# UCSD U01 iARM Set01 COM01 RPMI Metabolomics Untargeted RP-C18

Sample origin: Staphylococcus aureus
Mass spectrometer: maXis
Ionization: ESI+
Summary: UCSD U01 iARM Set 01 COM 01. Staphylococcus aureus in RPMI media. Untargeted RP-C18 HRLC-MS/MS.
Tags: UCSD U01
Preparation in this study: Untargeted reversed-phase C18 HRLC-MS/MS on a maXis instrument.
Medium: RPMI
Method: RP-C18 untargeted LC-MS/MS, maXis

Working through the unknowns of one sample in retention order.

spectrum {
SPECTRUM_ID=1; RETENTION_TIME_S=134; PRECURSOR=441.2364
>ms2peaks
    mass=70.072, height=11.74
    mass=116.076, height=7.28
    mass=130.055, height=14.16
    mass=147.081, height=47.41 "C10H11O+"
    mass=169.138, height=30.00
    mass=173.133, height=24.84 "C13H17+"
    mass=197.133, height=16.71 "C15H17+"
    mass=227.106, height=26.44 "C15H15O2+"
    mass=244.133, height=100.00 "C15H18NO2+"
    mass=326.174, height=9.07
}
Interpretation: Ion C20H33N4O7+, likely [M+H]+ of C20H32N4O7; structure open. A better scan would help confirm this. Estimated probability 0.73.

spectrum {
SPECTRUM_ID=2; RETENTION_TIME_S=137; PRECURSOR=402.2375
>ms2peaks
    mass=72.088, height=21.18
    mass=86.102, height=49.32
    mass=129.107, height=54.20
    mass=133.066, height=100.00 "C9H9O+"
    mass=143.123, height=21.61
    mass=157.101, height=17.33 "C12H13+"
    mass=171.117, height=39.53 "C13H15+"
    mass=215.108, height=6.93 "C14H15O2+"
    mass=232.133, height=8.11 "C14H18NO2+"
    mass=289.153, height=8.69
}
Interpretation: Tentative composition C17H32N5O6+. The call may need more than this one scan. Estimated probability 0.77.

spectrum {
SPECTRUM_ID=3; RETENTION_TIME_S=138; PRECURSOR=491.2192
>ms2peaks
    mass=70.072, height=11.06
    mass=171.081, height=23.61 "C12H11O+"
    mass=182.049, height=62.30 "C5H12NO4S+"
    mass=183.153, height=7.97
    mass=199.076, height=9.45
    mass=229.159, height=100.00 "C16H21O+"
    mass=230.161, height=16.72
    mass=244.132, height=15.95
    mass=246.048, height=8.54
    mass=263.073, height=10.70
}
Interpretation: Ion C20H35N4O8S+, likely [M+H]+ of C20H34N4O8S; structure open. Class: Polypeptides. A better scan would help confirm this. Estimated probability 0.88.

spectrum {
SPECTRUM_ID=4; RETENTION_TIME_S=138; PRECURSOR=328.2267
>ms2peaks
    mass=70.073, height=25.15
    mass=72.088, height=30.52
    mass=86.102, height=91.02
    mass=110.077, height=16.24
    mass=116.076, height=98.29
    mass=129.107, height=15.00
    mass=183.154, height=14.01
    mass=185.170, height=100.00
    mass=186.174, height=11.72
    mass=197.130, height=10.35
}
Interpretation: Tentative composition C16H30N3O4+. Some main peaks are unassigned, so the spectrum may be mixed.

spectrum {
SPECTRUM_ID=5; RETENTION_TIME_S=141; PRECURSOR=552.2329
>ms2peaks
    mass=70.072, height=5.92
    mass=136.081, height=78.42
    mass=137.084, height=9.27
    mass=159.082, height=11.37 "C11H11O+"
    mass=187.076, height=6.83 "C12H11O2+"
    mass=203.107, height=100.00 "C13H15O2+"
    mass=204.110, height=12.04
    mass=366.170, height=5.58
}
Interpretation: Ion C24H34N5O10+, likely [M+H]+ of C24H33N5O10; structure open. Class: Polypeptides. A better scan would help confirm this. Estimated probability 0.93.
Ranked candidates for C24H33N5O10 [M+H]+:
  49% CC(NC(=O)C(N)CC(=O)O)C(=O)NC(Cc1ccc(O)cc1)C(=O)N1CCCC1C(=O)NC(CO)C(=O)O
  51% none of these

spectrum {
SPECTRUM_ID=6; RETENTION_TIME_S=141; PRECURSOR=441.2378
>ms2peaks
    mass=70.072, height=22.03
    mass=116.076, height=24.11
    mass=147.082, height=41.11 "C10H11O+"
    mass=169.139, height=100.00
    mass=170.142, height=12.50
    mass=173.133, height=23.55 "C13H17+"
    mass=197.133, height=52.78 "C15H17+"
    mass=227.107, height=72.56 "C15H15O2+"
    mass=244.134, height=86.33 "C15H18NO2+"
    mass=326.174, height=26.86
}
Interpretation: Tentative composition C20H33N4O7+. A better scan would help confirm this. Estimated probability 0.63.

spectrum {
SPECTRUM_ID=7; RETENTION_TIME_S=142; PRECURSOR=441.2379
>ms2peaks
    mass=70.072, height=21.89
    mass=116.076, height=25.95
    mass=147.082, height=24.28 "C10H11O+"
    mass=169.139, height=100.00
    mass=170.141, height=12.11
    mass=173.133, height=12.50 "C13H17+"
    mass=197.133, height=47.49 "C15H17+"
    mass=227.107, height=64.60 "C15H15O2+"
    mass=244.133, height=50.44 "C15H18NO2+"
    mass=326.176, height=24.05
}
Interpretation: Tentative composition C20H33N4O7+. A better scan would help confirm this. Estimated probability 0.62.

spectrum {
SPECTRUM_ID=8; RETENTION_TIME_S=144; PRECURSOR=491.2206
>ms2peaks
    mass=70.073, height=9.63
    mass=171.081, height=25.49 "C12H11O+"
    mass=182.050, height=67.33 "C5H12NO4S+"
    mass=183.154, height=9.42
    mass=199.076, height=7.48
    mass=229.159, height=100.00 "C16H21O+"
    mass=230.163, height=16.49
    mass=244.133, height=7.21 "C15H18NO2+"
    mass=246.047, height=8.14
    mass=263.075, height=14.26
}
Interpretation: Tentative composition C20H35N4O8S+. A better scan would help confirm this. Estimated probability 0.65.

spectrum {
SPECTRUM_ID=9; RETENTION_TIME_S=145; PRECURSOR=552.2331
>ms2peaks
    mass=70.072, height=7.61
    mass=136.081, height=82.67
    mass=137.084, height=7.97
    mass=159.082, height=12.20 "C11H11O+"
    mass=187.076, height=7.41 "C12H11O2+"
    mass=203.108, height=100.00 "C13H15O2+"
    mass=204.110, height=10.58
    mass=366.171, height=4.86 "C22H24NO4+"
}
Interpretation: Ion C24H34N5O10+, likely [M+H]+ of C24H33N5O10; structure open. Class: Polypeptides. A better scan would help confirm this. Estimated probability 0.88.
Ranked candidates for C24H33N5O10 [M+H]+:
  44% CC(NC(=O)C(N)CC(=O)O)C(=O)NC(Cc1ccc(O)cc1)C(=O)N1CCCC1C(=O)NC(CO)C(=O)O
  56% none of these

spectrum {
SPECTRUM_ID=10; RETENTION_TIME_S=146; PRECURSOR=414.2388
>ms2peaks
    mass=70.072, height=17.35
    mass=86.102, height=8.89
    mass=130.055, height=17.08
    mass=143.123, height=16.48
    mass=147.082, height=57.08 "C10H11O+"
    mass=213.128, height=15.21 "C15H17O+"
    mass=214.131, height=6.67
    mass=227.108, height=14.14 "C15H15O2+"
    mass=244.134, height=100.00 "C15H18NO2+"
    mass=245.137, height=12.28
}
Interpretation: Ion C18H32N5O6+, likely [M+H]+ of C18H31N5O6; structure open. Class: Polypeptides. A better scan would help confirm this. Estimated probability 0.92.
Ranked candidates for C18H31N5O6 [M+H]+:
  10% CCC(C)C(NC(=O)CN)C(=O)N1CCCC1C(=O)NC(CCC(N)=O)C(=O)O (in silico)
  4% CC(C)CC(NC(=O)CN)C(=O)N1CCCC1C(=O)NC(CCC(N)=O)C(=O)O (in silico)
  86% none of these

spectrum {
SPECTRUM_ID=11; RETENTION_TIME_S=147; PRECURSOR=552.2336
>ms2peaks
    mass=70.072, height=7.81
    mass=136.081, height=81.98
    mass=137.084, height=8.18
    mass=159.082, height=12.50 "C11H11O+"
    mass=187.076, height=7.67 "C12H11O2+"
    mass=203.108, height=100.00 "C13H15O2+"
    mass=204.111, height=10.75
    mass=366.170, height=5.22
}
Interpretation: Ion C24H34N5O10+, likely [M+H]+ of C24H33N5O10; structure open. A better scan would help confirm this. Estimated probability 0.70.
Ranked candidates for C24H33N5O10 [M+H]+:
  34% CC(NC(=O)C(N)CC(=O)O)C(=O)NC(Cc1ccc(O)cc1)C(=O)N1CCCC1C(=O)NC(CO)C(=O)O
  66% none of these

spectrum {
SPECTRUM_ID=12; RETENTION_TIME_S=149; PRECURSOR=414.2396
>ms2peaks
    mass=70.072, height=13.37
    mass=86.103, height=8.73
    mass=130.056, height=19.20
    mass=143.124, height=19.37
    mass=147.082, height=59.23 "C10H11O+"
    mass=213.129, height=5.97 "C15H17O+"
    mass=227.107, height=12.42 "C15H15O2+"
    mass=244.134, height=100.00 "C15H18NO2+"
    mass=245.138, height=13.83
}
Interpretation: Ion C18H32N5O6+, likely [M+H]+ of C18H31N5O6; structure open. A better scan would help confirm this. Estimated probability 0.80.
Ranked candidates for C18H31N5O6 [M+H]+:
  8% CCC(C)C(NC(=O)CN)C(=O)N1CCCC1C(=O)NC(CCC(N)=O)C(=O)O (in silico)
  4% CC(C)CC(NC(=O)CN)C(=O)N1CCCC1C(=O)NC(CCC(N)=O)C(=O)O (in silico)
  88% none of these

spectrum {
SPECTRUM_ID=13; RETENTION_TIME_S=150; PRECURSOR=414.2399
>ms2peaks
    mass=70.072, height=18.20
    mass=86.103, height=11.08
    mass=130.056, height=23.47
    mass=143.124, height=22.86
    mass=147.082, height=64.60 "C10H11O+"
    mass=148.085, height=4.60
    mass=213.129, height=6.14 "C15H17O+"
    mass=227.108, height=13.59 "C15H15O2+"
    mass=244.135, height=100.00 "C15H18NO2+"
    mass=245.138, height=13.64
}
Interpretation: Ion C18H32N5O6+, likely [M+H]+ of C18H31N5O6; structure open. Class: Polypeptides. A better scan would help confirm this. Estimated probability 0.84.
Ranked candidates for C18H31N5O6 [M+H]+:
  9% CCC(C)C(NC(=O)CN)C(=O)N1CCCC1C(=O)NC(CCC(N)=O)C(=O)O (in silico)
  4% CC(C)CC(NC(=O)CN)C(=O)N1CCCC1C(=O)NC(CCC(N)=O)C(=O)O (in silico)
  87% none of these

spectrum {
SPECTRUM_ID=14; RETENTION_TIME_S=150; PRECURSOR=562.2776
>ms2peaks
    mass=214.124, height=34.89 "C14H16NO+"
    mass=215.108, height=60.89 "C14H15O2+"
    mass=217.087, height=40.41 "C13H13O3+"
    mass=219.140, height=40.55 "C14H19O2+"
    mass=245.082, height=100.00
    mass=316.156, height=42.24
    mass=344.151, height=60.99
    mass=358.167, height=37.94 "C20H24NO5+"
    mass=429.240, height=28.76 "C17H37N2O10+"
    mass=562.278, height=38.87 "C23H40N5O11+ precursor"
}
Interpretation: Tentative composition C23H40N5O11+. A better scan would help confirm this. Estimated probability 0.71.

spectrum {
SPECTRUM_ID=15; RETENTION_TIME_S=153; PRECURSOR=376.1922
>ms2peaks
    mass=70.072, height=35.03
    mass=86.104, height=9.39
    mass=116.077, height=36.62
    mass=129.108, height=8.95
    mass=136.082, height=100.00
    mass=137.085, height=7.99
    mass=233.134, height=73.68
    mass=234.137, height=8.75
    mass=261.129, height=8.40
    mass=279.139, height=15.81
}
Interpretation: Ion formula C19H26N3O5+; adduct and structure open. A better scan would help confirm this. Some main peaks are unassigned, so the spectrum may be mixed.
